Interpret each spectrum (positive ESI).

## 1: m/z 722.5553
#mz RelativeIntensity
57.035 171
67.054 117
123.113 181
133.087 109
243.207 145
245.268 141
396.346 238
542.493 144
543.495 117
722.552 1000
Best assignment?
Ion formula probably C42H76NO8+. Retention time: 582 s.
Peaks: 722.552 C42H76NO8+ precursor | 543.495 C40H63+ | 542.493 C36H64NO2+ | 396.346 C24H46NO3+ | 67.054 C5H7+

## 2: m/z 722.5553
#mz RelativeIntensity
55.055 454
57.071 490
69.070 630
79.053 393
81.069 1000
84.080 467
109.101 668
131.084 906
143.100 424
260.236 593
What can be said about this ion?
Ion formula probably C42H76NO8+. This scan alone may not settle the call. Retention time: 582 s.
Peaks: 260.236 C18H30N+ | 109.101 C8H13+ | 84.080 C5H10N+ | 81.069 C6H9+ | 69.070 C5H9+ | 57.071 C4H9+ | 55.055 C4H7+

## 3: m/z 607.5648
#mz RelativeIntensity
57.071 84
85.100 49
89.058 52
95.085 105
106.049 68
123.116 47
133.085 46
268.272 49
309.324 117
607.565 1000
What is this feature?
Ion formula probably C39H75O4+. Retention time: 583 s.

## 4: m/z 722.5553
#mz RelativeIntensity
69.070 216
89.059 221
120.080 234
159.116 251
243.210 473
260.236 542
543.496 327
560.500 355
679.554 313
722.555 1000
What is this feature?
Ion formula probably C42H76NO8+. This scan alone may not settle the call. Retention time: 583 s.
Peaks: 722.555 C42H76NO8+ precursor | 543.496 C33H67O5+ | 260.236 C18H30N+ | 243.210 C18H27+ | 120.080 C8H10N+ | 69.070 C5H9+

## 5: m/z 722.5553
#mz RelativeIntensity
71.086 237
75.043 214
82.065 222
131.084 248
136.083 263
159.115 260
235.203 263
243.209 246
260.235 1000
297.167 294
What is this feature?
Ion formula probably C42H76NO8+. This scan alone may not settle the call. Retention time: 583 s.
Peaks: 82.065 C5H8N+ | 75.043 C3H7O2+ | 71.086 C5H11+

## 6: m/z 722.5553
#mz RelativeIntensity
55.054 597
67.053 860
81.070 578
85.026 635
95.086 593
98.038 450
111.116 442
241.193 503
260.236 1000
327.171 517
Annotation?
Ion formula probably C42H76NO8+. This scan alone may not settle the call. Retention time: 583 s.

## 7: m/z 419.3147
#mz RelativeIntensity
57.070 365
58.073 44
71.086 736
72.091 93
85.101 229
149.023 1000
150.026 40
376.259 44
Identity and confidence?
Ranked ion formulas (unconfirmed): C26H43O4+ 0.76. Top candidate: [M+H]+ of C26H42O4. Under C26H43O4+: fragments: 149.023 C8H5O3+, 85.101 C6H13+, 71.086 C5H11+, 57.070 C4H9+. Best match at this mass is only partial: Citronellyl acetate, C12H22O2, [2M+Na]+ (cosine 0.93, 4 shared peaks). Retention time: 586 s.

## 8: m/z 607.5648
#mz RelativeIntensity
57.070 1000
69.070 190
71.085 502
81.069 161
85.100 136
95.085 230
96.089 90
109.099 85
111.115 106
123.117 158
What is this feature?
Likely formula C39H76O5 ([M+H-H2O]+, ion C39H75O4+). Likely class: Glycerolipids. Retention time: 586 s.
Peaks: 123.117 C9H15+ | 95.085 C7H11+ | 81.069 C6H9+ | 71.085 C5H11+ | 69.070 C5H9+ | 57.070 C4H9+

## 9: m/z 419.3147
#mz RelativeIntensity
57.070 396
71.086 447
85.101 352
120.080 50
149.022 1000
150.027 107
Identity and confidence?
Ranked ion formulas (unconfirmed): C26H43O4+ 0.81. Top candidate: [M+H]+ of C26H42O4. Under C26H43O4+: assigned ions: 149.022 C8H5O3+, 85.101 C6H13+, 71.086 C5H11+, 57.070 C4H9+. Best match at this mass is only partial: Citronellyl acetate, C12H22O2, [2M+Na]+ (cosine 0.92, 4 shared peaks). Retention time: 587 s.

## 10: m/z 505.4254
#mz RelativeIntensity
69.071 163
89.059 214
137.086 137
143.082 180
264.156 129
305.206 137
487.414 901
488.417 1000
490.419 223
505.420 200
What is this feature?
Ion formula probably C32H57O4+. This scan alone may not settle the call. Much of the strong signal is not assigned to this ion. Retention time: 588 s.

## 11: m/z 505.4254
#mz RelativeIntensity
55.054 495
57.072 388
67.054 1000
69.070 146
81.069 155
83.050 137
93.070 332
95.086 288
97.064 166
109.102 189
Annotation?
Fragments with one fitting formula: 109.102 C8H13+, 95.086 C7H11+, 93.070 C7H9+, 81.069 C6H9+, 69.070 C5H9+, 67.054 C5H7+, 55.054 C4H7+. Formula: undetermined. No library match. Retention time: 588 s.

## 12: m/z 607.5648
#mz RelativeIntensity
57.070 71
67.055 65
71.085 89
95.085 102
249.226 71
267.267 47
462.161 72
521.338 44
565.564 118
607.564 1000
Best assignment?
Ion formula probably C39H75O4+. Retention time: 589 s.

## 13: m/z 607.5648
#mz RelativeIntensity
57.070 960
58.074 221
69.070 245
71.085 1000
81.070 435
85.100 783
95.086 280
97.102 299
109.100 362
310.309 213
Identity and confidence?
Likely formula C39H76O5 ([M+H-H2O]+, ion C39H75O4+). Likely class: Glycerolipids. Retention time: 589 s.
Peaks: 109.100 C8H13+ | 97.102 C7H13+ | 95.086 C7H11+ | 85.100 C6H13+ | 81.070 C6H9+ | 71.085 C5H11+ | 69.070 C5H9+ | 57.070 C4H9+

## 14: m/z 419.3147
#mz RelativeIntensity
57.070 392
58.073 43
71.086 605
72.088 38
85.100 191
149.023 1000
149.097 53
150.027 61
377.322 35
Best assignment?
Ranked ion formulas (unconfirmed): C26H43O4+ 0.86. Under C26H43O4+: fragment formulas: 149.097 C10H13O+, 149.023 C8H5O3+, 85.100 C6H13+, 71.086 C5H11+, 57.070 C4H9+. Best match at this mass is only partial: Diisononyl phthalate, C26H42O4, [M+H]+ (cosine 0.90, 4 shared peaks). Retention time: 591 s.

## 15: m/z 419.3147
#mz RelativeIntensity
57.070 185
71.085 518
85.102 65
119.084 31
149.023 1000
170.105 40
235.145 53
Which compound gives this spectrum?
Fragments with one fitting formula: 71.085 C5H11+, 57.070 C4H9+. Formula: undetermined. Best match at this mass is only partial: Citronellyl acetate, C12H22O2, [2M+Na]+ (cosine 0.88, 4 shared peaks). Retention time: 591 s.

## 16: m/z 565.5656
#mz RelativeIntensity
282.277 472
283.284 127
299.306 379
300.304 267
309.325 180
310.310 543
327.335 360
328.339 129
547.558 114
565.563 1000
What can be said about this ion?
[M+H]+ of C36H72N2O2; probably N-[2-(hexadecanoylamino)ethyl]octadecanamide, CCCCCCCCCCCCCCCCCC(=O)NCCNC(=O)CCCCCCCCCCCCCCC or a near isomer. Retention time: 591 s.
Possible structures for C36H72N2O2 [M+H]+ (probability): N-[2-(hexadecanoylamino)ethyl]octadecanamide, CCCCCCCCCCCCCCCCCC(=O)NCCNC(=O)CCCCCCCCCCCCCCC 0.70 | something else 0.30
Peaks: 565.563 C36H73N2O2+ precursor | 547.558 C36H71N2O+ loss of H2O | 327.335 C20H43N2O+ | 310.310 C20H40NO+ | 309.325 C20H41N2+ | 299.306 C18H39N2O+ | 282.277 C18H36NO+

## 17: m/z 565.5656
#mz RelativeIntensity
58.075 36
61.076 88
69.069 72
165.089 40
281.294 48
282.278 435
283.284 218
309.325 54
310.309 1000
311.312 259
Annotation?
Tentatively N-[2-(hexadecanoylamino)ethyl]octadecanamide, CCCCCCCCCCCCCCCCCC(=O)NCCNC(=O)CCCCCCCCCCCCCCC or a related isomer (C36H72N2O2, [M+H]+). Retention time: 591 s.
Possible structures for C36H72N2O2 [M+H]+ (probability): N-[2-(hexadecanoylamino)ethyl]octadecanamide, CCCCCCCCCCCCCCCCCC(=O)NCCNC(=O)CCCCCCCCCCCCCCC 0.69 | something else 0.31
Peaks: 310.309 C20H40NO+ | 309.325 C20H41N2+ | 282.278 C18H36NO+ | 281.294 C18H37N2+ | 61.076 C2H9N2+

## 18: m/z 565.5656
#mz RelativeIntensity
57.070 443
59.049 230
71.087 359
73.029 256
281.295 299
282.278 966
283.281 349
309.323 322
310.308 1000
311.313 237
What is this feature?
The ion is C36H73N2O2+. This scan alone may not settle the call. Retention time: 591 s.

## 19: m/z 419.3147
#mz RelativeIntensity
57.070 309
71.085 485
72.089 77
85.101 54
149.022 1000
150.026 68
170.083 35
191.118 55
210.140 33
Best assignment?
The ion is C26H43O4+. This scan alone may not settle the call. Retention time: 592 s.

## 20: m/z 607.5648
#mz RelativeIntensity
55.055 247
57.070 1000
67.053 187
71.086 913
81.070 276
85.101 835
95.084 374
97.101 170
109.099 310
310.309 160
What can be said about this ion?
Likely formula C39H76O5 ([M+H-H2O]+, ion C39H75O4+). Likely class: Glycerolipids. Retention time: 592 s.
Peaks: 97.101 C7H13+ | 85.101 C6H13+ | 81.070 C6H9+ | 71.086 C5H11+ | 57.070 C4H9+ | 55.055 C4H7+

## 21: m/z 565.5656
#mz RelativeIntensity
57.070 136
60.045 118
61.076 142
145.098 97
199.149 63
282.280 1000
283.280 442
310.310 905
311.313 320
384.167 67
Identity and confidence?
Tentatively N-[2-(hexadecanoylamino)ethyl]octadecanamide, CCCCCCCCCCCCCCCCCC(=O)NCCNC(=O)CCCCCCCCCCCCCCC or a related isomer (C36H72N2O2, [M+H]+). Retention time: 592 s.
Possible structures for C36H72N2O2 [M+H]+ (probability): N-[2-(hexadecanoylamino)ethyl]octadecanamide, CCCCCCCCCCCCCCCCCC(=O)NCCNC(=O)CCCCCCCCCCCCCCC 0.69 | something else 0.31
Peaks: 310.310 C20H40NO+ | 282.280 C18H36NO+ | 199.149 C15H19+ | 145.098 C6H13N2O2+ | 61.076 C2H9N2+ | 60.045 C2H6NO+ | 57.070 C4H9+

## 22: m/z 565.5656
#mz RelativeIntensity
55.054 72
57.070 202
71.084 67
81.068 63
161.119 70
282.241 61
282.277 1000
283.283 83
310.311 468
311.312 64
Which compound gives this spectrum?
Tentatively N-[2-(hexadecanoylamino)ethyl]octadecanamide, CCCCCCCCCCCCCCCCCC(=O)NCCNC(=O)CCCCCCCCCCCCCCC or a related isomer (C36H72N2O2, [M+H]+). Retention time: 593 s.
Possible structures for C36H72N2O2 [M+H]+ (probability): N-[2-(hexadecanoylamino)ethyl]octadecanamide, CCCCCCCCCCCCCCCCCC(=O)NCCNC(=O)CCCCCCCCCCCCCCC 0.68 | something else 0.32
Peaks: 310.311 C20H40NO+ | 282.277 C18H36NO+ | 282.241 C17H32NO2+ | 57.070 C4H9+ | 55.054 C4H7+

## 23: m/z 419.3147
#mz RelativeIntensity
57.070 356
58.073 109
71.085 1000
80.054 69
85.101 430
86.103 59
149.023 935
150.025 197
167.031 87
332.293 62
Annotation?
Ranked ion formulas (unconfirmed): C26H43O4+ 0.75. Under C26H43O4+: assigned ions: 149.023 C8H5O3+, 85.101 C6H13+, 71.085 C5H11+, 57.070 C4H9+. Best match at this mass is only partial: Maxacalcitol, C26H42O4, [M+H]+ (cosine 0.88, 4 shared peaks). Retention time: 593 s.

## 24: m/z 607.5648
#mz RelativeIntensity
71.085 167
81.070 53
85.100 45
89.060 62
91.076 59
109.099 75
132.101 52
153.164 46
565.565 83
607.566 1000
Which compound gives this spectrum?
Ion formula probably C39H75O4+. Retention time: 594 s.

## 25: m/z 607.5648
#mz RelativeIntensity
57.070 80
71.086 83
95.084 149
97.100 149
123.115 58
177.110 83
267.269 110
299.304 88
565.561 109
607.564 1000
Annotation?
The ion is C39H75O4+. Retention time: 594 s.

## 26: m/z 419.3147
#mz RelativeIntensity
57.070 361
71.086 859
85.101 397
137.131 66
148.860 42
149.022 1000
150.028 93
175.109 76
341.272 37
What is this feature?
Likely formula C26H42O4 ([M+H]+, ion C26H43O4+). Likely class: Benzene and substituted derivatives. This scan alone may not settle the call. Retention time: 594 s.
Possible structures for C26H42O4 [M+H]+ (probability): Diisononyl phthalate, CC(C)CCCCCCOC(=O)c1ccccc1C(=O)OCCCCCCC(C)C 0.13 | Octyl decyl phthalate, CCCCCCCCCCOC(=O)c1ccccc1C(=O)OCCCCCCCC 0.09 | Dinonyl phthalate, CCCCCCCCCOC(=O)c1ccccc1C(=O)OCCCCCCCCC 0.04 | 1-O-heptyl 2-O-undecyl benzene-1,2-dicarboxylate, CCCCCCCCCCCOC(=O)c1ccccc1C(=O)OCCCCCCC 0.03 | something else 0.71
Peaks: 137.131 C10H17+ | 85.101 C6H13+ | 71.086 C5H11+ | 57.070 C4H9+

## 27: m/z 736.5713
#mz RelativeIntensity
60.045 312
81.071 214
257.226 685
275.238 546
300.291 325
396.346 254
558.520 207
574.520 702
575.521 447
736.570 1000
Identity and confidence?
Tentatively the lipid HexCer 37:4;O2 (C43H77NO8, [M+H]+). Retention time: 595 s.
Peaks: 736.570 C43H78NO8+ precursor | 574.520 C37H68NO3+ | 396.346 C24H46NO3+ | 300.291 C18H38NO2+ | 257.226 C19H29+ | 81.071 C6H9+ | 60.045 C2H6NO+

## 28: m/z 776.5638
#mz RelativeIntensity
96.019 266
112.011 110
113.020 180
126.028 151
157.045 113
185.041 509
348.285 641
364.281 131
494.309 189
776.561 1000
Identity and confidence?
Ion formula probably C45H79NO7P+. This scan alone may not settle the call. Retention time: 595 s.

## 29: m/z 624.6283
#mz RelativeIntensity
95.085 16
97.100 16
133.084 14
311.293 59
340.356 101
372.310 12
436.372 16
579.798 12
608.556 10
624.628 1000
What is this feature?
Ion formula probably C40H82NO3+. Retention time: 598 s.
Peaks: 624.628 C40H82NO3+ precursor | 340.356 C22H46NO+ | 311.293 C20H39O2+ | 97.100 C7H13+ | 95.085 C7H11+

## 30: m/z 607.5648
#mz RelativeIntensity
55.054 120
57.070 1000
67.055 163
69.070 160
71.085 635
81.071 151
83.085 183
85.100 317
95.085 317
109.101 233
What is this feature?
Likely formula C39H76O5 ([M+H-H2O]+, ion C39H75O4+). Likely class: Glycerolipids. Retention time: 598 s.
Peaks: 109.101 C8H13+ | 95.085 C7H11+ | 85.100 C6H13+ | 83.085 C6H11+ | 81.071 C6H9+ | 71.085 C5H11+ | 69.070 C5H9+ | 67.055 C5H7+ | 57.070 C4H9+ | 55.054 C4H7+

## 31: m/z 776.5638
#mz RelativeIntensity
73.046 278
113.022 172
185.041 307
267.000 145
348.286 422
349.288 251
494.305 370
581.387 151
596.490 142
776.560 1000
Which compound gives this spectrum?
Ion formula probably C45H79NO7P+. This scan alone may not settle the call. Retention time: 599 s.

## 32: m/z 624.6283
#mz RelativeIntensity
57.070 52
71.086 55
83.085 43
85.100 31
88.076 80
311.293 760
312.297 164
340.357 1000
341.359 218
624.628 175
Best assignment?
[M+H]+ of C40H81NO3; probably 2-[2-hydroxyethyl(octadecyl)amino]ethyl octadecanoate, CCCCCCCCCCCCCCCCCCN(CCO)CCOC(=O)CCCCCCCCCCCCCCCCC or a near isomer. Likely class: Fatty Acyls. Retention time: 599 s.
Possible structures for C40H81NO3 [M+H]+ (probability): 2-[2-hydroxyethyl(octadecyl)amino]ethyl octadecanoate, CCCCCCCCCCCCCCCCCCN(CCO)CCOC(=O)CCCCCCCCCCCCCCCCC 0.71 | something else 0.29
Peaks: 624.628 C40H82NO3+ precursor | 340.357 C22H46NO+ | 311.293 C20H39O2+ | 88.076 C4H10NO+ | 83.085 C6H11+ | 71.086 C5H11+ | 57.070 C4H9+

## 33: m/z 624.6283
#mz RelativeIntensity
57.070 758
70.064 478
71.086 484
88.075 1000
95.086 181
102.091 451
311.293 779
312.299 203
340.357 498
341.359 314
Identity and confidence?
Likely formula C40H81NO3 ([M+H]+, ion C40H82NO3+). Likely class: Fatty Acyls. Retention time: 599 s.
Possible structures for C40H81NO3 [M+H]+ (probability): 2-[2-hydroxyethyl(octadecyl)amino]ethyl octadecanoate, CCCCCCCCCCCCCCCCCCN(CCO)CCOC(=O)CCCCCCCCCCCCCCCCC 0.48 | something else 0.52
Peaks: 340.357 C22H46NO+ | 311.293 C20H39O2+ | 102.091 C5H12NO+ | 95.086 C7H11+ | 88.075 C4H10NO+ | 71.086 C5H11+ | 70.064 C4H8N+ | 57.070 C4H9+

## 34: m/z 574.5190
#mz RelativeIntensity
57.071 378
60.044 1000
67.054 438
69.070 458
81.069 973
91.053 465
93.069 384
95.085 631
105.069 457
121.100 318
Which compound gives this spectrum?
The ion is C37H68NO3+. This scan alone may not settle the call. Retention time: 600 s.
Peaks: 95.085 C7H11+ | 93.069 C7H9+ | 81.069 C6H9+ | 69.070 C5H9+ | 67.054 C5H7+ | 60.044 C2H6NO+ | 57.071 C4H9+

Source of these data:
Organism or sample type: Tunicata
MS platform: 6545 Q-TOF LC/MS
Preparation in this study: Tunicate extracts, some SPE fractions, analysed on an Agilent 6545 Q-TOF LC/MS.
Method: Agilent 6545 Q-TOF LC/MS
Material: tunicate
Study: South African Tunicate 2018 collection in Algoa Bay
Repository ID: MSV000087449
